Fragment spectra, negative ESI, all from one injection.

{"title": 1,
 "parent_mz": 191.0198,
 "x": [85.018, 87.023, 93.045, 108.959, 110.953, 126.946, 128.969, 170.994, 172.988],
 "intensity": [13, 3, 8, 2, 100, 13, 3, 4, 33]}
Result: Ion formula probably C6H7O7-. A better scan would help confirm this. Much of the strong signal is not assigned to this ion. The spectrum may be mixed. Retention time: 1059 s. CE 35.

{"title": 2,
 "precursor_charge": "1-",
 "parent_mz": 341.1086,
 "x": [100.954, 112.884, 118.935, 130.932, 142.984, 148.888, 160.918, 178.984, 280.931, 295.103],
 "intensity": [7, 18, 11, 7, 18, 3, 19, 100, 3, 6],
 "ann": ["", "", "", "", "CH3O8- (C11H18O3 lost)", "", "", "C4H3O8- (C8H18O3 lost)", "", "C11H19O9- (CH2O2 lost)"]}
Result: Ion formula probably C12H21O11-. Retention time: 1065 s. CE 35.

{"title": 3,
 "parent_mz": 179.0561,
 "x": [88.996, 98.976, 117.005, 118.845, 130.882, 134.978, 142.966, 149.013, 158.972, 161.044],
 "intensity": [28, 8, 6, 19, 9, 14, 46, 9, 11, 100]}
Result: C6H11O6-; most likely C6H12O6 as [M-H]-. No structure assigned. Much of the strong signal is not assigned to this ion. Retention time: 1065 s. CE 35.

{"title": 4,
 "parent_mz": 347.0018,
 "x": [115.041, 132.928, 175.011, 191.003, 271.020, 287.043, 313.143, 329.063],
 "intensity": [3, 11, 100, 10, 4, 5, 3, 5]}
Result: Likely inorganic or metal-containing ion. A better scan would help confirm this. Retention time: 1068 s. CE 35.

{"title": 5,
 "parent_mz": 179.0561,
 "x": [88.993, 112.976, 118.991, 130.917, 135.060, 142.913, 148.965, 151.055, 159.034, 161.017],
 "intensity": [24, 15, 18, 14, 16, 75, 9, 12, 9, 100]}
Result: Ion formula probably C6H11O6-. A better scan would help confirm this. Much of the strong signal is not assigned to this ion. Retention time: 1069 s. CE 35.

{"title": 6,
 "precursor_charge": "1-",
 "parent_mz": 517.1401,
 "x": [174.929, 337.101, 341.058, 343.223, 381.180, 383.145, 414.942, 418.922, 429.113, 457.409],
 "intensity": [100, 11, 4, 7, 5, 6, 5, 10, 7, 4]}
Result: Ion formula probably C18H29O17-. A better scan would help confirm this. Much of the strong signal is not assigned to this ion. Retention time: 1071 s. CE 35.

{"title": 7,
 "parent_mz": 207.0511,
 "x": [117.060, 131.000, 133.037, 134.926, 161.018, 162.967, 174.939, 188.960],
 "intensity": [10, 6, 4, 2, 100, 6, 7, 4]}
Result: Composition C7H11O7-; not identified further. A better scan would help confirm this. Much of the strong signal is not assigned to this ion. Retention time: 1072 s. CE 35.

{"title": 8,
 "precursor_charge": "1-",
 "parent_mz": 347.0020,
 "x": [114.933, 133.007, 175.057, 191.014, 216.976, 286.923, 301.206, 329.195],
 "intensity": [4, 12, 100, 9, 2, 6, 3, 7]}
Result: Likely inorganic or metal-containing ion. A better scan would help confirm this. Retention time: 1072 s. CE 35.

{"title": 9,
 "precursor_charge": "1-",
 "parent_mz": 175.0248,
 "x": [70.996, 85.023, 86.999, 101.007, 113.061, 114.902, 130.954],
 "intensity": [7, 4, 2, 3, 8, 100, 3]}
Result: Likely inorganic or metal-containing ion. A better scan would help confirm this. The spectrum may be mixed. Retention time: 1074 s. CE 35.

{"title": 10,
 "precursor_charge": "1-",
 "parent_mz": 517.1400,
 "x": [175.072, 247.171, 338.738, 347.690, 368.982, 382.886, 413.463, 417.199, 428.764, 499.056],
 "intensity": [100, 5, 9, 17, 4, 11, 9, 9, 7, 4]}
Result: Formula candidates: C29H26FN2O2S2- 0.10. Retention time: 1077 s. CE 35.

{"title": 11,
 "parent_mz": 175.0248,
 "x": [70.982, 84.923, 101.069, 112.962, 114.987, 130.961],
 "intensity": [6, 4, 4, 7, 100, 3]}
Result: Likely inorganic or metal-containing ion. The spectrum may be mixed. Retention time: 1077 s. CE 35.

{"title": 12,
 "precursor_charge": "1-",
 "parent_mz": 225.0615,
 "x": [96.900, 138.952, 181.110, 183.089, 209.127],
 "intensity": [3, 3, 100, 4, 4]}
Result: Ion formula probably C7H13O8-. Much of the strong signal is not assigned to this ion. Retention time: 1078 s. CE 35.

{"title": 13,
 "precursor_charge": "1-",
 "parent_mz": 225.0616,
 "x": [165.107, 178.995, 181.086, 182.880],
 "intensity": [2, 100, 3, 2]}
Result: Ion formula probably C7H13O8-. Much of the strong signal is not assigned to this ion. Retention time: 1080 s. CE 35.

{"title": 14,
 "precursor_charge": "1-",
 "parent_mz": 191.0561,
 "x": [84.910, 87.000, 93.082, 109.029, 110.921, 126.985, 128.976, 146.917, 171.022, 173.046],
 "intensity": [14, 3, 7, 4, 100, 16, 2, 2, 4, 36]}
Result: Ion formula probably C7H11O6-. Much of the strong signal is not assigned to this ion. The spectrum may be mixed. Retention time: 1080 s. CE 35.

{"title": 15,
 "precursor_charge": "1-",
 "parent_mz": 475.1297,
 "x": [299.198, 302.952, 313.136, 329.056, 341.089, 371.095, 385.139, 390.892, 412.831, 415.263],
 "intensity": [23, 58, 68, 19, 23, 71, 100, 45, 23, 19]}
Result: Formula candidates: C24H22F3N2O3S- 0.29. Retention time: 1082 s. CE 35.

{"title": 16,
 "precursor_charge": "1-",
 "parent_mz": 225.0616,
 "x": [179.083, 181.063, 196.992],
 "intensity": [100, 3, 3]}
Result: Ion formula probably C7H13O8-. A better scan would help confirm this. Much of the strong signal is not assigned to this ion. Retention time: 1083 s. CE 35.

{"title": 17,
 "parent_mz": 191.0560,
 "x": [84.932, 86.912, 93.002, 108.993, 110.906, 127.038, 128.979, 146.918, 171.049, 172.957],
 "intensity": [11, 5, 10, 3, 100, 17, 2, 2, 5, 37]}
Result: Ion formula probably C7H11O6-. Much of the strong signal is not assigned to this ion. The spectrum may be mixed. Retention time: 1083 s. CE 35.

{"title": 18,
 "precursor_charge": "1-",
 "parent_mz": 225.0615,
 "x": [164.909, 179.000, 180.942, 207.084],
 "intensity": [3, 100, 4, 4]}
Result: Ion formula probably C7H13O8-. A better scan would help confirm this. Much of the strong signal is not assigned to this ion. Retention time: 1085 s. CE 35.

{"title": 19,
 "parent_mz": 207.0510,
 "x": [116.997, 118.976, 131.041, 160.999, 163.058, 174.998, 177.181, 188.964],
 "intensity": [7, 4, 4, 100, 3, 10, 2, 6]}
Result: Ion formula probably C7H11O7-. A better scan would help confirm this. Much of the strong signal is not assigned to this ion. Retention time: 1086 s. CE 35.

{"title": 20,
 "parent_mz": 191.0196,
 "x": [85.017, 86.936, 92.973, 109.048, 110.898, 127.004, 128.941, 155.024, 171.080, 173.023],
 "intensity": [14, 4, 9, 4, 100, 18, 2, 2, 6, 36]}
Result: Ion formula probably C6H7O7-. Much of the strong signal is not assigned to this ion. The spectrum may be mixed. Retention time: 1095 s. CE 35.

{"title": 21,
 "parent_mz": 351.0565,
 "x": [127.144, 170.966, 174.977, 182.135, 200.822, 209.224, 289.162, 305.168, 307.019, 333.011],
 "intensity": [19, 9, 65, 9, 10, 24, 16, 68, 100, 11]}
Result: Ion formula probably C12H15O12-. This ion alone may not settle the call. Much of the strong signal is not assigned to this ion. Retention time: 1095 s. CE 35.

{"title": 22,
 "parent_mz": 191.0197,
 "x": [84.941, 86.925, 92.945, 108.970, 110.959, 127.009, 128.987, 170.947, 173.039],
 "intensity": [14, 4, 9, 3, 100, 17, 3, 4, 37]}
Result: Likely inorganic or metal-containing ion. The spectrum may be mixed. Retention time: 1098 s. CE 35.

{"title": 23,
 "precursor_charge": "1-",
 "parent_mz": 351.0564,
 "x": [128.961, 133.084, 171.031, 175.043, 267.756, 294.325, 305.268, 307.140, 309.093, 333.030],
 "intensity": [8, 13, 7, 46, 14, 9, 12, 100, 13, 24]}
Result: Ion formula probably C12H15O12-. This ion alone may not settle the call. Much of the strong signal is not assigned to this ion. Retention time: 1098 s. CE 35.

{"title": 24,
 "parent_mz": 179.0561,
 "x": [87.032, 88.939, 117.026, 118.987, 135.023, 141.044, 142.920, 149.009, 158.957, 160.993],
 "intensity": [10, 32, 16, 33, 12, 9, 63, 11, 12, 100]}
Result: Ion formula probably C6H11O6-. Much of the strong signal is not assigned to this ion. The spectrum may be mixed. Retention time: 1106 s. CE 35.

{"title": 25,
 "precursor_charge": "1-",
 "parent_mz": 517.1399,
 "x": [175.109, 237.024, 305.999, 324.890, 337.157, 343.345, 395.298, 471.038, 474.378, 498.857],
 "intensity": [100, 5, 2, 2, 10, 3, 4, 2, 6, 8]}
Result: Ion formula probably C18H29O17-. A better scan would help confirm this. Much of the strong signal is not assigned to this ion. Retention time: 1109 s. CE 35.

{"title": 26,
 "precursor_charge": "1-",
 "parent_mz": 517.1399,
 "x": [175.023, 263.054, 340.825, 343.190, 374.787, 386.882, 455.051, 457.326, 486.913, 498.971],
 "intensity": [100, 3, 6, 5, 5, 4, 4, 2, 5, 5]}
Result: Ion formula probably C18H29O17-. A better scan would help confirm this. Retention time: 1115 s. CE 35.

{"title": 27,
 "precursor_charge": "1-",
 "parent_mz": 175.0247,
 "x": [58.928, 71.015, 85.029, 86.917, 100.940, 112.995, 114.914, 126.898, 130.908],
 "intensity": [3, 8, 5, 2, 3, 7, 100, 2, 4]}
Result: Likely inorganic or metal-containing ion. Retention time: 1115 s. CE 35.

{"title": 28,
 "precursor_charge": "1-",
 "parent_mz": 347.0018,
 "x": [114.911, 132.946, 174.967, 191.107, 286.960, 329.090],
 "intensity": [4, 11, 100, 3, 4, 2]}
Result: Likely inorganic or metal-containing ion. Retention time: 1116 s. CE 35.

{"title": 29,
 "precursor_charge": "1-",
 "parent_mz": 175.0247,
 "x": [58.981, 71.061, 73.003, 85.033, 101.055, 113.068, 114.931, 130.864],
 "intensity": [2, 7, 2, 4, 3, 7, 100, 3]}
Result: Ion formula probably C6H7O6-. A better scan would help confirm this. Much of the strong signal is not assigned to this ion. Retention time: 1118 s. CE 35.

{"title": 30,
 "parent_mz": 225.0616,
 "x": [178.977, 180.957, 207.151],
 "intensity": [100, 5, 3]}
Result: Ion formula probably C7H13O8-. A better scan would help confirm this. Much of the strong signal is not assigned to this ion. Retention time: 1118 s. CE 35.

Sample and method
Listed for the study as a whole: Petroselinum crispum, blank sample
MS platform: LTQ-FT (Thermo Fisher Scientific)
Sample metadata: tissue: shoot; cultivar: Paramount; treatment: greenhouse grown, 15N labeled; organism: Petroselinum crispum
Study: LC-MS analysis of parsley
Repository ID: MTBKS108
